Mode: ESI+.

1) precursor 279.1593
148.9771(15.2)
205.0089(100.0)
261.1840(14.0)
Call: The ion is C16H23O4+. A better scan would help confirm this. Much of the strong signal is not assigned to this ion. Retention time: 21.9 min.

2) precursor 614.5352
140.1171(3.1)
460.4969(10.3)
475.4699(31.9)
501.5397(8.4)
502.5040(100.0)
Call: Ion formula probably C36H72NO6+. A better scan would help confirm this. Retention time: 22.0 min.

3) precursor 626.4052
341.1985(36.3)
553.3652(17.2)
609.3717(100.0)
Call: The ion is C37H56NO7+. A better scan would help confirm this. Retention time: 22.0 min.

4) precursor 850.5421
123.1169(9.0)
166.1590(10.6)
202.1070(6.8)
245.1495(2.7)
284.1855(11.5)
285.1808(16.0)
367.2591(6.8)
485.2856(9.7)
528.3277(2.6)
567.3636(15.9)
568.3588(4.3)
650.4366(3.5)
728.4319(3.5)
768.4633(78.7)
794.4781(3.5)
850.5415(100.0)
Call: Fragments with one fitting formula: 166.1590 C11H20N+, 123.1169 C9H15+. Retention time: 22.0 min.

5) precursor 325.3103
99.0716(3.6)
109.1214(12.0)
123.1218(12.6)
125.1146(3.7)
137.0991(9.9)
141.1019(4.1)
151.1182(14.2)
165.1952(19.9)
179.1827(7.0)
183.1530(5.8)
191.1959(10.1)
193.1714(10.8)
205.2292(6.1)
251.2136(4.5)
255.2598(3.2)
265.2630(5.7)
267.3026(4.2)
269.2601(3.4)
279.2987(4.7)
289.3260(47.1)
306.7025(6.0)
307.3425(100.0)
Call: The ion is C21H41O2+. A better scan would help confirm this. Much of the strong signal is not assigned to this ion. Retention time: 22.0 min.

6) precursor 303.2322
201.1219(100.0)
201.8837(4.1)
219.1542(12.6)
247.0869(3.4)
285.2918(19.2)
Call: Ion formula probably C20H31O2+. A better scan would help confirm this. Much of the strong signal is not assigned to this ion. Retention time: 22.3 min.

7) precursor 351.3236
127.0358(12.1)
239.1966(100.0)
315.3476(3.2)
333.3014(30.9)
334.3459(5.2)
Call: Likely formula C19H38N6 ([M+H]+, ion C19H39N6+). A better scan would help confirm this. Retention time: 22.3 min.
Structure candidates for C19H38N6 [M+H]+, most likely first: CC(C)(C)CC(C)(C)Nc1nc(N)nc(NC(C)(C)CC(C)(C)C)n1 (in silico) 13%; not listed 87%

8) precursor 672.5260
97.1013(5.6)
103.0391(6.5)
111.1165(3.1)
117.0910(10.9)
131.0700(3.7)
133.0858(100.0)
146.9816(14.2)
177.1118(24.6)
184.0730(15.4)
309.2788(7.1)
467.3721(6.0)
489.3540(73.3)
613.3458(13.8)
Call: Peaks explained: 177.1118 C8H17O4+, 133.0858 C6H13O3+, 117.0910 C6H13O2+. Tentatively CCCCCCCCCCCCCCOCCOCCOCCOCCOCCOCCOCCOCCOCCOCCO or a related isomer (C34H70O11, [M+NH4]+). Retention time: 22.4 min.
Structure candidates for C34H70O11 [M+NH4]+, most likely first: CCCCCCCCCCCCCCOCCOCCOCCOCCOCCOCCOCCOCCOCCOCCO 32%; not listed 68%

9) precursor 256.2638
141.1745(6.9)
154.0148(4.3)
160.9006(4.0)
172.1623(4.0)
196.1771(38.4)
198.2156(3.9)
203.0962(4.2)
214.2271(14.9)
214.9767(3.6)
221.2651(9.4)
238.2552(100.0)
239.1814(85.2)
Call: Ion formula probably C16H34NO+. Retention time: 22.5 min.

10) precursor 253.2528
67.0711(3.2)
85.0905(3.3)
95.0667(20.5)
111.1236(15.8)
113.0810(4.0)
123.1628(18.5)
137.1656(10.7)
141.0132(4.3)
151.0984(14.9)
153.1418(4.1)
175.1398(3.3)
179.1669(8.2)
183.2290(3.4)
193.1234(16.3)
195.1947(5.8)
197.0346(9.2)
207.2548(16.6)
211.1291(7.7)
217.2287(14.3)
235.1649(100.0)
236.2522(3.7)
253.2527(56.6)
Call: The ion is C17H33O+. A better scan would help confirm this. Much of the strong signal is not assigned to this ion. Retention time: 22.6 min.

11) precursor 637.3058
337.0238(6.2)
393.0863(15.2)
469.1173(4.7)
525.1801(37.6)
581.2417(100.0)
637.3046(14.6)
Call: Neutral losses: C4H8 to 581.2417. Ion formula probably C33H51O8P2+. This ion alone may not settle the call. Retention time: 23.0 min.

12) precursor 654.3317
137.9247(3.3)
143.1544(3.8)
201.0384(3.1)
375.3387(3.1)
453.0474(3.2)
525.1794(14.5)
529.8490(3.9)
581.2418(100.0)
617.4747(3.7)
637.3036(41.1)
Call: Neutral losses: NH3 to 637.3036. Peaks explained: 637.3036 C33H51O8P2+, 581.2418 C29H43O8P2+, 525.1794 C25H35O8P2+. Ion formula probably C33H54NO8P2+. Retention time: 23.0 min.
Structure candidates for C33H50O8P2 [M+NH4]+, most likely first: CC(C)(C)c1ccc(OP2(=O)OCC3(CO2)COP(=O)(Oc2ccc(C(C)(C)C)cc2C(C)(C)C)OC3)c(C(C)(C)C)c1 19%; not listed 81%

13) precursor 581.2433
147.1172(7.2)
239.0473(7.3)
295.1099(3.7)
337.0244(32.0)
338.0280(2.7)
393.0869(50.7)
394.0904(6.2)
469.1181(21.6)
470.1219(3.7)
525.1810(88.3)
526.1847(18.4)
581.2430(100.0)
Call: Neutral losses: C4H8 to 525.1810. Fragments with one fitting formula: 147.1172 C11H15+. Retention time: 23.0 min.

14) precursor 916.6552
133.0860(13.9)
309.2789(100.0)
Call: Peaks explained: 309.2789 C20H37O2+, 133.0860 C6H13O3+. Likely CCCCCCCCC=CCCCCCCCC(=O)OCCOCCOCCOCCOCCOCCOCCOCCOCCOCCOCCOCCOCCOCCO or a close isomer (C46H90O16, [M+NH4]+). Retention time: 23.2 min.
Structure candidates for C46H90O16 [M+NH4]+, most likely first: CCCCCCCCC=CCCCCCCCC(=O)OCCOCCOCCOCCOCCOCCOCCOCCOCCOCCOCCOCCOCCOCCO 73%; not listed 27%

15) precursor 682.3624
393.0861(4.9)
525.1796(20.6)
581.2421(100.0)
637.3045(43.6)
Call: Neutral losses: C2H7N to 637.3045. Formula candidates: C31H56NO15+ (100% of fragment height). Retention time: 23.2 min.

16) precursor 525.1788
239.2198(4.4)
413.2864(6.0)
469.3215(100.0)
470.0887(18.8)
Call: Ion formula probably C25H35O8P2+. A better scan would help confirm this. Much of the strong signal is not assigned to this ion. Retention time: 23.5 min.

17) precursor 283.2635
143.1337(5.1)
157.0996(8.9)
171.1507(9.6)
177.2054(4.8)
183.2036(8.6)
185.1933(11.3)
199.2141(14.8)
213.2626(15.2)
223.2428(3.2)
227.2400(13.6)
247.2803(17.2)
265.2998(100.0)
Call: The ion is C18H35O2+. A better scan would help confirm this. Much of the strong signal is not assigned to this ion. Retention time: 23.7 min.

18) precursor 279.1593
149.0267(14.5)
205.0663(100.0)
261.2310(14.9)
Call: The ion is C16H23O4+. A better scan would help confirm this. Much of the strong signal is not assigned to this ion. Retention time: 23.7 min.

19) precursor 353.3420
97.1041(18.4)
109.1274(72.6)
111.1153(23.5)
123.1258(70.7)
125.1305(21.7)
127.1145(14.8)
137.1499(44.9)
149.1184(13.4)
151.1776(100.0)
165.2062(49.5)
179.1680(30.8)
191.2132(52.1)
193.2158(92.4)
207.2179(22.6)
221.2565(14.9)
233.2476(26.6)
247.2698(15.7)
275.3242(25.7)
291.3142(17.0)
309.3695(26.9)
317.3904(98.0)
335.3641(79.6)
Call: The ion is C23H45O2+. A better scan would help confirm this. Much of the strong signal is not assigned to this ion. Retention time: 23.8 min.

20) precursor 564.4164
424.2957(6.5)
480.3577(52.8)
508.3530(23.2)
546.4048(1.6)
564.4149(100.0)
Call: Neutral losses: C4H8 to 508.3530. Assigned ions: 508.3530 C31H46N3O3+, 480.3577 C30H46N3O2+, 424.2957 C26H38N3O2+. Ion formula probably C35H54N3O3+. Retention time: 23.8 min.

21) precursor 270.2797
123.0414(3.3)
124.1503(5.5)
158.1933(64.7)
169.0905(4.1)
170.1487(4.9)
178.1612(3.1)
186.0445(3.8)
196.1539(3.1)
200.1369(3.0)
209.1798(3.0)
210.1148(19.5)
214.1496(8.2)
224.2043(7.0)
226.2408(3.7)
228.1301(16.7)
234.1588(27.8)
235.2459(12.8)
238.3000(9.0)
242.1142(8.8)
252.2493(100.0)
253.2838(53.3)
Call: Ion formula probably C17H36NO+. A better scan would help confirm this. Much of the strong signal is not assigned to this ion. Retention time: 23.8 min.

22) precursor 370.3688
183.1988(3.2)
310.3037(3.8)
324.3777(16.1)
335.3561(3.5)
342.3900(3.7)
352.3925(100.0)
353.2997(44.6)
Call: Ion formula probably C23H48NO2+. A better scan would help confirm this. Much of the strong signal is not assigned to this ion. Retention time: 24.0 min.

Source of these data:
Source: Homo sapiens
MS platform: LTQ Orbitrap Velos
This injection: material: primary lung fibroblasts; treatment: mock infection (control); method: lipidomics LC-MS/MS, HSST3 column, positive mode; time: 36 h
Dataset: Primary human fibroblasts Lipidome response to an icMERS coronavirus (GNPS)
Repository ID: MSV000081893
